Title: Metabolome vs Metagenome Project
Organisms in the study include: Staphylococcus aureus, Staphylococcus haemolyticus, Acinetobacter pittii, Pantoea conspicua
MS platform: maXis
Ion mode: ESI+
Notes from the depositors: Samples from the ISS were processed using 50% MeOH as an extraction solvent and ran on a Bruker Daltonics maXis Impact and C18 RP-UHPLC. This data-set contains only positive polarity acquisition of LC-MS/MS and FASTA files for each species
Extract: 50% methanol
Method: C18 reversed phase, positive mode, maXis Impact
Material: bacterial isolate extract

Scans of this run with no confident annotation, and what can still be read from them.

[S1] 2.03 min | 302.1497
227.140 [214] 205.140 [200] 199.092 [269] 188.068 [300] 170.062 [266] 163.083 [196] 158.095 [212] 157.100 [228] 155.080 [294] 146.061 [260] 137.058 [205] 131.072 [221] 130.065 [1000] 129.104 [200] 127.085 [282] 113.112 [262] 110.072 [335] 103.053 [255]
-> Likely formula C16H19N3O3 ([M+H]+, ion C16H20N3O3+).

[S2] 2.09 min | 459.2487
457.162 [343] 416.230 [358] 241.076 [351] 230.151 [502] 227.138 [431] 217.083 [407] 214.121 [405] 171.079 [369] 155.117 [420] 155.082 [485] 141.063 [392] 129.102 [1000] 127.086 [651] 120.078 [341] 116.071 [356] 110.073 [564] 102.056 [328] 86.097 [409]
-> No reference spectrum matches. Formula: undetermined. Small ions: 116.071 C5H10NO2+, 86.097 C5H12N+. Possible markers: 86.097 (leucine or isoleucine immonium).

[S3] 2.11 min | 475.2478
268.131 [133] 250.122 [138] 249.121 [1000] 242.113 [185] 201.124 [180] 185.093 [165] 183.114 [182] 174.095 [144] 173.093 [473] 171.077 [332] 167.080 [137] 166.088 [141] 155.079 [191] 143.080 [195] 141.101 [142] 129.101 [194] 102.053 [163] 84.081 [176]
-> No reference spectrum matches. Formula: undetermined. Small ions: 143.080 C6H11N2O2+, 84.081 C5H10N+. Possible markers: 84.081 (lysine or pipecolate immonium).

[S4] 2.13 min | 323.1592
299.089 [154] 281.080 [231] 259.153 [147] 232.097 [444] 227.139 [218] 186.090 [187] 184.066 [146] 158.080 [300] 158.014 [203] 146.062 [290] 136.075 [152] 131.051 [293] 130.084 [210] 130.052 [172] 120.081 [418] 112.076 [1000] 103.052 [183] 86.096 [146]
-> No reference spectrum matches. Tentative formulas, best first: C16H23N2O5+ (55% of fragment height). Precursor loses C8H13NO5 to 120.081. Small ions: 120.081 C8H10N+, 112.076 C6H10NO+, 86.096 C5H12N+. Possible markers: 120.081 (phenylalanine immonium).

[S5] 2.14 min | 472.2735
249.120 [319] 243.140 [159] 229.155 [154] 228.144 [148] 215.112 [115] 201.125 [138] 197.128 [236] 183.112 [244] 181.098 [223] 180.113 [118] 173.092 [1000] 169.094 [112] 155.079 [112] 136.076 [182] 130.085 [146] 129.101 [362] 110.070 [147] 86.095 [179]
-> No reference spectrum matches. Formula: undetermined.

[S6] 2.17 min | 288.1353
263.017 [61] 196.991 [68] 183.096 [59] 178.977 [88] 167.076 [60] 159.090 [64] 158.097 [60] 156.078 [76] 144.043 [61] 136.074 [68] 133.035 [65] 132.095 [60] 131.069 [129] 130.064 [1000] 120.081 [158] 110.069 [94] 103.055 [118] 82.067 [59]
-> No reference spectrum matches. Tentative formulas, best first: C15H18N3O3+ (54% of fragment height). Small ions: 158.097 C11H12N+, 130.064 C9H8N+, 120.081 C8H10N+, 103.055 C8H7+. Possible markers: 130.064 (indole methylene), 120.081 (phenylalanine immonium).

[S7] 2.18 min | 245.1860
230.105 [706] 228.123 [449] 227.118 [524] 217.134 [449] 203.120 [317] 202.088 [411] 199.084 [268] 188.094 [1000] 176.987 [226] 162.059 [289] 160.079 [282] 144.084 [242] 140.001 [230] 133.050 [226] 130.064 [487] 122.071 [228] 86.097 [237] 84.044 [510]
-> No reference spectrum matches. Formula: undetermined. Small ions: 86.097 C5H12N+, 84.044 C4H6NO+. Possible markers: 86.097 (leucine or isoleucine immonium), 84.044 (glutamate or glutamine fragment).

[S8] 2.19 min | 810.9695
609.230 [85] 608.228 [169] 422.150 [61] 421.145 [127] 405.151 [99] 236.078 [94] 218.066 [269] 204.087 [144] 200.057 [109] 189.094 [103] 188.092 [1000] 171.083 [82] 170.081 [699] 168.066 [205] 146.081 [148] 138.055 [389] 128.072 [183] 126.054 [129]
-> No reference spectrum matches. Formula: undetermined. Small ions: 168.066 C8H10NO3+, 146.081 C6H12NO3+.

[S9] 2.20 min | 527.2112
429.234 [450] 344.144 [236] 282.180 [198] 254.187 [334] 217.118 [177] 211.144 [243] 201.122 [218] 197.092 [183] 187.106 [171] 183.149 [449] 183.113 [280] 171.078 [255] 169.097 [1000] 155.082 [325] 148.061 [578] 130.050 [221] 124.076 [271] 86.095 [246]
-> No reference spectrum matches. Formula: undetermined. Precursor loses H3PO4 to 429.234. Small ions: 130.050 C5H8NO3+, 124.076 C7H10NO+.

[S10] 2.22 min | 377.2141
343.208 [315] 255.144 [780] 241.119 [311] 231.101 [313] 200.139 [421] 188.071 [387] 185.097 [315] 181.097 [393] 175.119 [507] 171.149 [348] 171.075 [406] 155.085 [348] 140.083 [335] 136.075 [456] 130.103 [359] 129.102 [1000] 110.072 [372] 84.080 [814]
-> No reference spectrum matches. Formula: undetermined. Small ions: 155.085 C12H11+, 84.080 C5H10N+. Possible markers: 84.080 (lysine or pipecolate immonium).

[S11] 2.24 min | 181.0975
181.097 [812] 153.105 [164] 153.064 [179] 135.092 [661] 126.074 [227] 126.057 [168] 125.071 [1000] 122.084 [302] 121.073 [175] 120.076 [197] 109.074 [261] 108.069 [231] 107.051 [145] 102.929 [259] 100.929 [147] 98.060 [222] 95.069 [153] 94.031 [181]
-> Ion formula C9H13N2O2+; adduct and structure open. Much of the strong signal is not assigned to this ion.

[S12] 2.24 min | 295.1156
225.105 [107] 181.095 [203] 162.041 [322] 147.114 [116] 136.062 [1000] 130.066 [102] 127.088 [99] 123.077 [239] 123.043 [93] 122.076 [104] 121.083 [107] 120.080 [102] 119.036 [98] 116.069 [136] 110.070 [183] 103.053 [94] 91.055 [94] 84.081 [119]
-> Likely formula C11H14N6O4 ([M+H]+, ion C11H15N6O4+). This scan alone may not settle the call. (p = 0.88).
Possible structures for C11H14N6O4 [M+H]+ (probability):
  0.17 COC(=O)C(NC(=O)Nc1ncnc2nc[nH]c12)C(C)O (in silico)
  0.83 other
Peaks:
  84.081 = C5H10N+
  91.055 = C7H7+
  119.036 = C5H3N4+
  120.080 = C8H10N+
  123.077 = C3H11N2O3+
  136.062 = C5H6N5+
  162.041 = C6H4N5O+
  181.095 = C7H11N5O+•

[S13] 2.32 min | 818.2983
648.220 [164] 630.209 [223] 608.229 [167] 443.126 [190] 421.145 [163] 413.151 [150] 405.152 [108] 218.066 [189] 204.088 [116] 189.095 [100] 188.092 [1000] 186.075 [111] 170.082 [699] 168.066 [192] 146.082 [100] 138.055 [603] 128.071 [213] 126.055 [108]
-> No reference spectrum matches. Formula: undetermined. Small ions: 170.082 C8H12NO3+, 168.066 C8H10NO3+, 146.082 C6H12NO3+, 138.055 C7H8NO2+, 128.071 C6H10NO2+.

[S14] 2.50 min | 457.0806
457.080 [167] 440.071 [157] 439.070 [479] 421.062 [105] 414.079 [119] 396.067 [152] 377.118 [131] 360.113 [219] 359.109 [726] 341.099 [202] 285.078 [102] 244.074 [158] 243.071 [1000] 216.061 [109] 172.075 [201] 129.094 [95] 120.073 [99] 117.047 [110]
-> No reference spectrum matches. Formula: undetermined. Precursor loses H2O to 439.070.

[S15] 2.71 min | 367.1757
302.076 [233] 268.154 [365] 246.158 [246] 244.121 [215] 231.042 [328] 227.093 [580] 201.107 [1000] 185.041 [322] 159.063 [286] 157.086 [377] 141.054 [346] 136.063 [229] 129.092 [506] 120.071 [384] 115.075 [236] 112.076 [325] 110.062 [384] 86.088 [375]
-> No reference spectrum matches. Formula: undetermined. Small ions: 157.086 C8H13O3+, 115.075 C6H11O2+, 112.076 C6H10NO+.
